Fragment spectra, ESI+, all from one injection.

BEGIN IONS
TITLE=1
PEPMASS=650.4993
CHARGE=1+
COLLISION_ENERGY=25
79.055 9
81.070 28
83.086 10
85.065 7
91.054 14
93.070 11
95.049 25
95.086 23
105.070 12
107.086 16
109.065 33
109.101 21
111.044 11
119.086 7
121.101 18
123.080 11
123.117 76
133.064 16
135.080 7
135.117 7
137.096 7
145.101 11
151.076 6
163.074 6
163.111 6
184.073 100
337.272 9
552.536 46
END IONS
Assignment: Low-mass fragments fit 123.117 C9H15+, 121.101 C9H13+, 109.101 C8H13+, 109.065 C7H9O+, 107.086 C8H11+, 95.086 C7H11+, 95.049 C6H7O+, 81.070 C6H9+. Eluted at 7.1 min.

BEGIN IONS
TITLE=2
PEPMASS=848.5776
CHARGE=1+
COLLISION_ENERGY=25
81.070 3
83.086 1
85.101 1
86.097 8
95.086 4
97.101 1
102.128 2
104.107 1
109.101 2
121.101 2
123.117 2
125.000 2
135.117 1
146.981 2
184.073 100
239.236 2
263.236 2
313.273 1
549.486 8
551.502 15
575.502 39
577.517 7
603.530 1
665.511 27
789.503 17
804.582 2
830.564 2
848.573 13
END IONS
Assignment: A weak lead: PC 40:7;O, C48H82NO9P, [M+H]+. This spectrum alone may not be enough to confirm it. Confidence 0.52. Eluted at 7.1 min.

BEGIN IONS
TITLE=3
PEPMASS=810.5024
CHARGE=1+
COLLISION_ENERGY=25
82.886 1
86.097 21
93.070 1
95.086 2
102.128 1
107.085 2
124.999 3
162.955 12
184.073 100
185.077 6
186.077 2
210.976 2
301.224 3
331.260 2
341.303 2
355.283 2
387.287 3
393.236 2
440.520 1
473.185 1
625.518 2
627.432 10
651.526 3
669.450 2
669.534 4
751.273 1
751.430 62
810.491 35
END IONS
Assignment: Probably PC 34:3;O, C42H78NO9P, as [M+K]+. This ion alone may not settle the call. Confidence 0.78. Eluted at 7.1 min.

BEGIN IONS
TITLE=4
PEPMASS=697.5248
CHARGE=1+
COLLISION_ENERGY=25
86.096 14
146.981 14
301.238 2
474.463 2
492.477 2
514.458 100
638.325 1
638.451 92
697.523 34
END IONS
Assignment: Composition C37H75N2NaO6P+; not identified further. Class: Sphingolipids. Confidence 0.97. Eluted at 7.1 min.

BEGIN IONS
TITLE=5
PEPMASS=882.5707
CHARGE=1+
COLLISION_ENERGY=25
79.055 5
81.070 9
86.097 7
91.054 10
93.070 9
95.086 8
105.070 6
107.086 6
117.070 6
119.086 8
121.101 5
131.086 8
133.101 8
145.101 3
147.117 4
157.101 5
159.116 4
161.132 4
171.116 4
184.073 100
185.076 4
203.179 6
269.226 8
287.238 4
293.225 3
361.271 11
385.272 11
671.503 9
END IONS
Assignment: Low-mass fragments fit 133.101 C10H13+, 131.086 C10H11+, 119.086 C9H11+, 95.086 C7H11+, 93.070 C7H9+, 91.054 C7H7+, 86.097 C5H12N+, 81.070 C6H9+. Eluted at 7.1 min.

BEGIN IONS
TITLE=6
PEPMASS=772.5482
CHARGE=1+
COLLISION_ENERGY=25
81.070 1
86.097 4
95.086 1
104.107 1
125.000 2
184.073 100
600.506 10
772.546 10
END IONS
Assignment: Probably PC 34:3;O, C42H78NO9P, as [M+H]+. Confidence 0.86. Eluted at 7.2 min.

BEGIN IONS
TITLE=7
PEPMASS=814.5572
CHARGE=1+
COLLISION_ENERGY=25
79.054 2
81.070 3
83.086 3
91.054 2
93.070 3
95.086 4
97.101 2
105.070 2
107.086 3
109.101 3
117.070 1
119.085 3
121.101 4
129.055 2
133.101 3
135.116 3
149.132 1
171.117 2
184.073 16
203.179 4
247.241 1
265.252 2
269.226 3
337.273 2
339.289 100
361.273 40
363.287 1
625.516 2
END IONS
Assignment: Composition C44H81NO10P+; not identified further. Eluted at 7.1 min.

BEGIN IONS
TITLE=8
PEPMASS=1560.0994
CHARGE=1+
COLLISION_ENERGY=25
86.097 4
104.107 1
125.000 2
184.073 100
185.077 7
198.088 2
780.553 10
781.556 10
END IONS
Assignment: Probably PC 36:5, C44H78NO8P, as [2M+H]+. This ion alone may not settle the call. Confidence 0.87. Eluted at 7.2 min.

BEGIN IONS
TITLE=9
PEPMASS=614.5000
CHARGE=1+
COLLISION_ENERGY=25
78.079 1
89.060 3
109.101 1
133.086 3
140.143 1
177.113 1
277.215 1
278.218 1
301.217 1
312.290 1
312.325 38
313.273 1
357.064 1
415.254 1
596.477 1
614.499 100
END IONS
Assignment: Low-mass fragments fit 133.086 C6H13O3+, 89.060 C4H9O2+. Eluted at 7.1 min.

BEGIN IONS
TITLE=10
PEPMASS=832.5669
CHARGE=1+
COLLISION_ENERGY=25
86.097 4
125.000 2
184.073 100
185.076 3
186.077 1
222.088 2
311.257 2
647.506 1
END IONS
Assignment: Best ion formula, uncertain: C44H83NO11P+. Class: Glycerophospholipids. Confidence 0.72. Eluted at 7.1 min.

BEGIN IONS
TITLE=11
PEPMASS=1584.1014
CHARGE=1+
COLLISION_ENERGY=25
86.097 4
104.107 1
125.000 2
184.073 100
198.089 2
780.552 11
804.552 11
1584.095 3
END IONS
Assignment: Best ion formula, uncertain: C90H157N2O16P2+. Eluted at 7.2 min.

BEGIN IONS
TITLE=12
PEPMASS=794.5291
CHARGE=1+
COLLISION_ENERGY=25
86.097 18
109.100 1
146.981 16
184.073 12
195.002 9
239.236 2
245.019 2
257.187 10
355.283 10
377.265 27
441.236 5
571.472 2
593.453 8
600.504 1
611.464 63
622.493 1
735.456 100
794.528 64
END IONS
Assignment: Ion C42H78NNaO9P+, likely [M+Na]+ of C42H78NO9P; structure open. Confidence 0.74. Eluted at 7.1 min.

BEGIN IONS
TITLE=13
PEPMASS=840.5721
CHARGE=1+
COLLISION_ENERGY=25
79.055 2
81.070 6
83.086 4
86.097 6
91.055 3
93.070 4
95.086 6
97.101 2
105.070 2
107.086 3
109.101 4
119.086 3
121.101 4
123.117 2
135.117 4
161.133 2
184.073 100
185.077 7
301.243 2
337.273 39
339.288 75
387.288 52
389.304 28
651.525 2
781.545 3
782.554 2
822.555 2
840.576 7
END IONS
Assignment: [M+H]+ of PS 40:4, C46H82NO10P. Eluted at 7.2 min.

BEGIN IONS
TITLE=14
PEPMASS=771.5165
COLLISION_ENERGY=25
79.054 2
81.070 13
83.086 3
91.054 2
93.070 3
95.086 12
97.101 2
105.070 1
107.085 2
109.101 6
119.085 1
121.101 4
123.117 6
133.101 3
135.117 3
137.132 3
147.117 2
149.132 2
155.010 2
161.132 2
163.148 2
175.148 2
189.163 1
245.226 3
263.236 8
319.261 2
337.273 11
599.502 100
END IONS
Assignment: Best ion formula, uncertain: C42H76O10P+. Eluted at 7.2 min.

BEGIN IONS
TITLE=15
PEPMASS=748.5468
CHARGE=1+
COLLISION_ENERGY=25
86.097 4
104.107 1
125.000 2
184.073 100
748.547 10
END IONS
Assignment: Probably PC 32:1;O, C40H78NO9P, as [M+H]+. Confidence 0.81. Eluted at 7.2 min.

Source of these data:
Acquired on: Thermo Q Exactive Plus Orbitrap
Run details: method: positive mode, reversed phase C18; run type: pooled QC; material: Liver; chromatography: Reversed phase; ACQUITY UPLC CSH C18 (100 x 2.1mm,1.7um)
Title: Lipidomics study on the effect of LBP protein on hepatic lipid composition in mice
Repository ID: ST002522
